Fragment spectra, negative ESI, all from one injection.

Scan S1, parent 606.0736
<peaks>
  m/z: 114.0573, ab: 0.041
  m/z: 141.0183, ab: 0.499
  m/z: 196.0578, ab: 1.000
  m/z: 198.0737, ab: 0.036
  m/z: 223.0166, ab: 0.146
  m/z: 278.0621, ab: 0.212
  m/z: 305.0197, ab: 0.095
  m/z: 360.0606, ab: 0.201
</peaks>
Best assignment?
Candidate ion formulas, none certain: C17H26N3O17P2- (100% of fragment height). If right, neutral C17H27N3O17P2, [M-H]-. Assuming C17H26N3O17P2-: peaks explained: 196.0578 C4H10N3O6-, 114.0573 C5H8NO2-. Retention 5.0 min.

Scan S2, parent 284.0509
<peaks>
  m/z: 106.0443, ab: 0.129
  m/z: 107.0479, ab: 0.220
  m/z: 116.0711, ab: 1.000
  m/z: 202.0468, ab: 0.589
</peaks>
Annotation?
Candidate ion formulas, none certain: C14H10N3O2S- (87% of fragment height). Retention 5.0 min.

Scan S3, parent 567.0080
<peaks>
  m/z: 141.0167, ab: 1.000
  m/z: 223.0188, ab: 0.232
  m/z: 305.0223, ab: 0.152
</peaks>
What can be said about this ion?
Reads as salt cluster ion (C12H21O16PNa5-). Estimated probability 0.65. Retention 5.0 min.

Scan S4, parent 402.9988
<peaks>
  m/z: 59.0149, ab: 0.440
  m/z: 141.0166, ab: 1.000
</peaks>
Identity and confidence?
Reads as salt cluster ion (C8H15O12PNa3-). Estimated probability 0.97. Retention 5.0 min.

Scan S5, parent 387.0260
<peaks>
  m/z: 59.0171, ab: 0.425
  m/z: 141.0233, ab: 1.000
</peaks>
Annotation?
Reads as salt cluster ion (C10H15O10Na4-). This scan alone may not settle the call. Estimated probability 0.79. Retention 5.1 min.

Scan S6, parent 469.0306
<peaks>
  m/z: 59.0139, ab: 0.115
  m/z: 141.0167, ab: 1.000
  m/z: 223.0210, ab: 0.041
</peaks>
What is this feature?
Reads as salt cluster ion (C12H18O12Na5-). Estimated probability 0.92. Retention 5.0 min.

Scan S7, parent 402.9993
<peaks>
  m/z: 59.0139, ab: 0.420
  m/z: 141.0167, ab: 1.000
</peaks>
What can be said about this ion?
Reads as salt cluster ion (C8H15O12PNa3-). Estimated probability 0.97. Retention 5.0 min.

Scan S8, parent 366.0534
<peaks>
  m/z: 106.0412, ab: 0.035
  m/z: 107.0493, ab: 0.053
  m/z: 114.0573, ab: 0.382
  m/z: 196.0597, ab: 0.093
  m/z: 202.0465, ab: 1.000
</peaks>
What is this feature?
Candidate ion formulas, none certain: C15H13FN3O5S- (100% of fragment height). If right, neutral C15H14FN3O5S, [M-H]-. Assuming C15H13FN3O5S-: fragment formulas: 114.0573 C5H8NO2-, 107.0493 C7H7O-. Retention 5.0 min.

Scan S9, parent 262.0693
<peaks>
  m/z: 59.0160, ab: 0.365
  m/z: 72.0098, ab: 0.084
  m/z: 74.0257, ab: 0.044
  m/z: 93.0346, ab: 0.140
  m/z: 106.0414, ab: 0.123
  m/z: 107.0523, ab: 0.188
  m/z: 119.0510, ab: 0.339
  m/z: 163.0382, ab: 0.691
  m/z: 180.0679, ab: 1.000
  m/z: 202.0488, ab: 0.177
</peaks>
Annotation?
Mass differences fit C2H4O2 to 202.0488. Fragments with one fitting formula: 72.0098 C2H2NO2-. Retention 5.0 min.

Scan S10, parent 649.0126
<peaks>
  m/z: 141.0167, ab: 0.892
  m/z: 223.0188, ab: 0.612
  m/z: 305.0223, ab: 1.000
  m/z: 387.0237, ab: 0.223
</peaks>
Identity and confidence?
Reads as salt cluster ion (C14H24O18PNa6-). Estimated probability 0.87. Retention 5.0 min.

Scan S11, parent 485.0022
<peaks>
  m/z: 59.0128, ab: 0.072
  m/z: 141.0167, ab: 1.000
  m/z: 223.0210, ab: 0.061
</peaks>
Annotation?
Reads as salt cluster ion (C12H18O12Na4K-). Estimated probability 0.81. Retention 5.0 min.

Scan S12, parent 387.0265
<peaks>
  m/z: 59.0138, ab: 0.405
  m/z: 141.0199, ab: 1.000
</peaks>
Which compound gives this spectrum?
Reads as salt cluster ion (C10H15O10Na4-). Estimated probability 0.81. Retention 5.0 min.

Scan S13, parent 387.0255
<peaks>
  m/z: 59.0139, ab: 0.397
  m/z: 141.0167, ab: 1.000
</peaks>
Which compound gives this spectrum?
Reads as salt cluster ion (C10H15O10Na4-). Estimated probability 0.89. Retention 5.0 min.

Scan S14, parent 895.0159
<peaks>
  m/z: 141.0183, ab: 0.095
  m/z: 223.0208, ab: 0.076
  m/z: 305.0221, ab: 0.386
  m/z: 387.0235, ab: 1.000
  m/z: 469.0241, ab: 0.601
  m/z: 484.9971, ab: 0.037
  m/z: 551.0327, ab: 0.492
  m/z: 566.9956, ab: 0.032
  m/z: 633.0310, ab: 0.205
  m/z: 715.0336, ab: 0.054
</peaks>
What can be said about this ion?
Reads as salt cluster ion (C22H33O22Na9K-). Estimated probability 0.84. Retention 5.0 min.

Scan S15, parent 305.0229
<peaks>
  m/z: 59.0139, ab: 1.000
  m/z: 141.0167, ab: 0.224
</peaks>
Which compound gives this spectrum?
Reads as salt cluster ion (C8H12O8Na3-). This scan alone may not settle the call. Estimated probability 0.94. Retention 5.0 min.

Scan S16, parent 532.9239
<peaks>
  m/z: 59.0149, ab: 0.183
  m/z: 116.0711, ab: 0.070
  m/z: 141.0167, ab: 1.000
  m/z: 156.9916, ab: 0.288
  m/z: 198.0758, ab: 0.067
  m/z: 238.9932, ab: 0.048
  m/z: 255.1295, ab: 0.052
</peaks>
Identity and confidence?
Fragments with one fitting formula: 116.0711 C5H10NO2-, 59.0149 C2H3O2-. Retention 5.0 min.

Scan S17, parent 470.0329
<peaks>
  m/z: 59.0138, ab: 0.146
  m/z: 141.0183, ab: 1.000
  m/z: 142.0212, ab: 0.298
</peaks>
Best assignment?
Reads as magnesium adduct ion (MgC18H15O12Na-). Estimated probability 0.59. Retention 5.0 min.

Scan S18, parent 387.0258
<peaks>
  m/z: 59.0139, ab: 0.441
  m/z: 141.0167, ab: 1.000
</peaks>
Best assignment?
Reads as salt cluster ion (C10H15O10Na4-). Estimated probability 0.88. Retention 5.0 min.

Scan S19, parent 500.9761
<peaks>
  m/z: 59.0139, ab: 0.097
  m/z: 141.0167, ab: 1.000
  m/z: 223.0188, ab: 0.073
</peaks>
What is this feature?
Reads as salt cluster ion (C12H18O12Na3K2-). Estimated probability 0.81. Retention 5.0 min.

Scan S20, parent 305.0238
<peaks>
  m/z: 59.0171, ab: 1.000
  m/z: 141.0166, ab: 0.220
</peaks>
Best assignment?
Reads as salt cluster ion (C8H12O8Na3-). This scan alone may not settle the call. Estimated probability 0.94. Retention 5.1 min.

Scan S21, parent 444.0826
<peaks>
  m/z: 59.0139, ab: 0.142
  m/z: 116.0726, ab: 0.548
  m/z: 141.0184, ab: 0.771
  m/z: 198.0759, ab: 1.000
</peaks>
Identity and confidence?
Fragments with one fitting formula: 116.0726 C5H10NO2-, 59.0139 C2H3O2-. Candidate ion formulas, none certain: C23H14N3O7- (100% of fragment height). Retention 5.0 min.

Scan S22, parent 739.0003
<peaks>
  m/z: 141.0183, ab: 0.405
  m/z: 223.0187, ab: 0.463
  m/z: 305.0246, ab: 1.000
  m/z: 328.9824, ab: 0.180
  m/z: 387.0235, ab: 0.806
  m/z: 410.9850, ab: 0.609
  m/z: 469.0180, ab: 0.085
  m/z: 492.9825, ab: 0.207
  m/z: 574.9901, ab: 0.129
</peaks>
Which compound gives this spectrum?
Reads as salt cluster ion (C14H23N2O21Na8-). This scan alone may not settle the call. Estimated probability 0.90. Retention 5.1 min.

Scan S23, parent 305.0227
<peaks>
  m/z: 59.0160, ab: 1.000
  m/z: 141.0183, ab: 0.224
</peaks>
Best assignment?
Reads as salt cluster ion (C8H12O8Na3-). This scan alone may not settle the call. Estimated probability 0.94. Retention 5.0 min.

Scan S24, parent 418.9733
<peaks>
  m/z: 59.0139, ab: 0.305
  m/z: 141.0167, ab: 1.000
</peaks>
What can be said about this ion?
Reads as salt cluster ion (C10H15O10Na2K2-). Estimated probability 0.90. Retention 5.0 min.

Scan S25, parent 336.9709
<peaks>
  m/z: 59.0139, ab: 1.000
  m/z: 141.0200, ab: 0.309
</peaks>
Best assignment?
Reads as salt cluster ion (C8H12O8NaK2-). Estimated probability 0.82. Retention 5.0 min.

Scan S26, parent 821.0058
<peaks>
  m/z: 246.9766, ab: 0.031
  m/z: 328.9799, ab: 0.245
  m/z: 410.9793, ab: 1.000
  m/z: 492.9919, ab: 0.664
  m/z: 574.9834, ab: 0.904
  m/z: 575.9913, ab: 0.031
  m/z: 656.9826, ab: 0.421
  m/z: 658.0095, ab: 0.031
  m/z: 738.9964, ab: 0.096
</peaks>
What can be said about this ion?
Reads as salt cluster ion (C16H26N2O23Na9-). This scan alone may not settle the call. Estimated probability 0.84. Retention 5.1 min.

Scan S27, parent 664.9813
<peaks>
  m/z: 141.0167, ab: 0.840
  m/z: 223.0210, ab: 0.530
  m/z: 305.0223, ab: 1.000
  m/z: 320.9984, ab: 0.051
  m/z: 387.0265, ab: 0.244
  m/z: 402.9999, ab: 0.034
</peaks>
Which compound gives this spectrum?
Reads as salt cluster ion (C16H24O16Na5K2-). Estimated probability 0.86. Retention 5.0 min.

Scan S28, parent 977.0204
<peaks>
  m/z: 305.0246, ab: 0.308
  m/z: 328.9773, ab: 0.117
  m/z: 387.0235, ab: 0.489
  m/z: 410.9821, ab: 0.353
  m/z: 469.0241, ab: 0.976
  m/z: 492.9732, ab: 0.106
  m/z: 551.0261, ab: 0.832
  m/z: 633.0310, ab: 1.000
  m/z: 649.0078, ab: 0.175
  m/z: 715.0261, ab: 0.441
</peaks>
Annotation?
Reads as salt cluster ion (C22H36O26PNa10-). Estimated probability 0.66. Retention 5.1 min.

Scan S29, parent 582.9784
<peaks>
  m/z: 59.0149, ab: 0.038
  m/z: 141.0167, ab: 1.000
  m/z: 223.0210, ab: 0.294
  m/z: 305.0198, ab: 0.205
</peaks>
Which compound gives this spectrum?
Reads as salt cluster ion (C12H21O16PNa4K-). Estimated probability 0.52. Retention 5.0 min.

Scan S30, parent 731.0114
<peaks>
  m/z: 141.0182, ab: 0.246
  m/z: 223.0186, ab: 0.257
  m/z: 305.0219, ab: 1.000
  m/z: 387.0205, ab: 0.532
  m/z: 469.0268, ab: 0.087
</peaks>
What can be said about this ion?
Reads as salt cluster ion (C16H27O20PNa7-). Estimated probability 0.66. Retention 5.0 min.

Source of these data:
Organism or sample type: Homo sapiens
Instrument: ABI Sciex 6600 TripleTOF
Preparation in this study: Cells washed with PBS, extracted with cold methanol/acetonitrile (1:1), dried, redissolved in acetonitrile/water; HILIC (BEH Amide) with ammonium acetate/hydroxide and acetonitrile gradient; AB Sciex 6600 TripleTOF, positive and negative modes.
Sample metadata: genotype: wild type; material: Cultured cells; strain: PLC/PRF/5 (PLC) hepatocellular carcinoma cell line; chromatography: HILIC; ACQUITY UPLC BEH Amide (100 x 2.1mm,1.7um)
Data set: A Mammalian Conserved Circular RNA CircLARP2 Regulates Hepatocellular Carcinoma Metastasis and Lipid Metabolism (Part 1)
